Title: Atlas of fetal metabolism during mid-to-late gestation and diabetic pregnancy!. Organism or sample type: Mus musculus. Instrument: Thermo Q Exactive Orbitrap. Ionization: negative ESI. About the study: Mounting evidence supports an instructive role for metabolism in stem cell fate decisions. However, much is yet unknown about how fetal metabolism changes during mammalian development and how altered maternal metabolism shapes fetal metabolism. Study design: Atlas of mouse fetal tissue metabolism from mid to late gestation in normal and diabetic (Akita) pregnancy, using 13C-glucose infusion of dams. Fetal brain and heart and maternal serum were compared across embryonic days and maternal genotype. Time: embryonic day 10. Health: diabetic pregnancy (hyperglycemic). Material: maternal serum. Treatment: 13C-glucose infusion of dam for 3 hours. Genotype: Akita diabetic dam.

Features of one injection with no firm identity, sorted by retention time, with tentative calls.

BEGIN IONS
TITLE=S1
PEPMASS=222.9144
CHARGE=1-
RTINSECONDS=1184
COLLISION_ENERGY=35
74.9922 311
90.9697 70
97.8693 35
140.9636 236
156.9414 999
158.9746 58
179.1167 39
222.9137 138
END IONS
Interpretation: Reads as inorganic or metal-containing ion.

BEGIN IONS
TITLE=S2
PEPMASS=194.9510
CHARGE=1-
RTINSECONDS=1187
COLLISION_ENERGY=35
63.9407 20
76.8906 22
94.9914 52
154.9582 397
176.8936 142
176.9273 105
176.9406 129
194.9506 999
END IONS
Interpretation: Reads as inorganic or metal-containing ion.

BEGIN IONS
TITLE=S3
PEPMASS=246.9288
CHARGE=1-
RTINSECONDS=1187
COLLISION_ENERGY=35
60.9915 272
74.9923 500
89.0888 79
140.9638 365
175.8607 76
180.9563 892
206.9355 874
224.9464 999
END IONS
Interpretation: Reads as inorganic or metal-containing ion.

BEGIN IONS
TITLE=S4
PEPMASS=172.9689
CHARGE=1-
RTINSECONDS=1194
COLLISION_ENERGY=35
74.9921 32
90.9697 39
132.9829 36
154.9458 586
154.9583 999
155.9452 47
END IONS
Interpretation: Reads as inorganic or metal-containing ion.

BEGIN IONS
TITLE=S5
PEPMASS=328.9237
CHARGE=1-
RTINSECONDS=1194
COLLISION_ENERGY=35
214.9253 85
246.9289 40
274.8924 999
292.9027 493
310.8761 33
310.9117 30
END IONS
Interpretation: Reads as inorganic or metal-containing ion.

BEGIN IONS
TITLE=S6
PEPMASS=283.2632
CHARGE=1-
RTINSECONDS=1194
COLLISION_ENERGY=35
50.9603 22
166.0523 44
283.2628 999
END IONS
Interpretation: The ion is C18H35O2-. A better scan would help confirm this.

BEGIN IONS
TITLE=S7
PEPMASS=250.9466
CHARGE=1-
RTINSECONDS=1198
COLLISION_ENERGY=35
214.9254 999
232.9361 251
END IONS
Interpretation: Reads as inorganic or metal-containing ion.

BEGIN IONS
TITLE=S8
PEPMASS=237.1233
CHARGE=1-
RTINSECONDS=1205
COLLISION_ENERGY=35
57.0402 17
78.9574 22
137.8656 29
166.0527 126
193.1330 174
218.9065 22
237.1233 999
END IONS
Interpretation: Best ion formula, uncertain: C12H17N2O3-. A better scan would help confirm this.

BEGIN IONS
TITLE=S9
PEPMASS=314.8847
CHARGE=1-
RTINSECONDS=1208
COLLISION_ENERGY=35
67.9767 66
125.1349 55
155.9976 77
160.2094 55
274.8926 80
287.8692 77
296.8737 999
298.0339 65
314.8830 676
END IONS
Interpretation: Reads as inorganic or metal-containing ion. A better scan would help confirm this.

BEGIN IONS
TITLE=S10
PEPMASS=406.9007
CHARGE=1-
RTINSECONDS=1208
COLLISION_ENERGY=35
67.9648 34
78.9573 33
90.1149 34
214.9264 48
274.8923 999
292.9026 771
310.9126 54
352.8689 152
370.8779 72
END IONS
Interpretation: Reads as inorganic or metal-containing ion.

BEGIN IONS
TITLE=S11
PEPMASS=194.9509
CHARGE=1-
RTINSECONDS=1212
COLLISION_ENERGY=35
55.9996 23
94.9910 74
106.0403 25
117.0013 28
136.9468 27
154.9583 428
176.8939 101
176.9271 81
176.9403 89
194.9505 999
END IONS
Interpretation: Reads as inorganic or metal-containing ion.

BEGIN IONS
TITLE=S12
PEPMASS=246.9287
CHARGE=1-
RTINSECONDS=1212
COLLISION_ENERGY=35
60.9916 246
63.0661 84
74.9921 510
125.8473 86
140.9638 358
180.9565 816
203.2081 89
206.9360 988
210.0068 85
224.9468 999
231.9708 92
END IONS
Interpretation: Reads as inorganic or metal-containing ion.

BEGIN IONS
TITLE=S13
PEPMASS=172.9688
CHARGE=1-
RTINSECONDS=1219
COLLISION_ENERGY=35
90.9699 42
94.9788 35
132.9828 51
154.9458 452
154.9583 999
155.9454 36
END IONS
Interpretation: Reads as inorganic or metal-containing ion.

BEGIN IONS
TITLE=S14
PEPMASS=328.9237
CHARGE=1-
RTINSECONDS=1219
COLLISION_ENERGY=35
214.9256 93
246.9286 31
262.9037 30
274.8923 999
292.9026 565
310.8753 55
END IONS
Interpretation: Reads as inorganic or metal-containing ion.

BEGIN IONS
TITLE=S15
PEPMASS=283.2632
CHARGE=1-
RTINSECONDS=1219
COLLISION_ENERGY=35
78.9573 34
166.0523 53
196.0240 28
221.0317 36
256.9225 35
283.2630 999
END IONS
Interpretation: The ion is C18H35O2-.

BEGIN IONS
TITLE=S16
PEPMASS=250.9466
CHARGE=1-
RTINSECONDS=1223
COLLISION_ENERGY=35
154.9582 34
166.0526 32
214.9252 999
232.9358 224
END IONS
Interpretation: Reads as inorganic or metal-containing ion.

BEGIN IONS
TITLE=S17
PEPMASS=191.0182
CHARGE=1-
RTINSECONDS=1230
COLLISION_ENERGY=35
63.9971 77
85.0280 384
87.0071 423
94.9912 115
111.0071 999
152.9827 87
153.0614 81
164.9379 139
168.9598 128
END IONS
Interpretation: The ion is C6H7O7-. A better scan would help confirm this. Much of the strong signal is not assigned to this ion.

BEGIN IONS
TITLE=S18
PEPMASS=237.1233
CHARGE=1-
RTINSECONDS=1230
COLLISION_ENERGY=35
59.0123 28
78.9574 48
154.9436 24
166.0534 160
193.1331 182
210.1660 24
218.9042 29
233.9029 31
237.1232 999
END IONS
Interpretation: Best ion formula, uncertain: C12H17N2O3-. A better scan would help confirm this.

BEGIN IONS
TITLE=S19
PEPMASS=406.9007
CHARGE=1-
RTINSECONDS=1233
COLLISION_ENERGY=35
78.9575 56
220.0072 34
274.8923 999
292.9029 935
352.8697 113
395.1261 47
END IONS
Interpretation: Reads as inorganic or metal-containing ion.
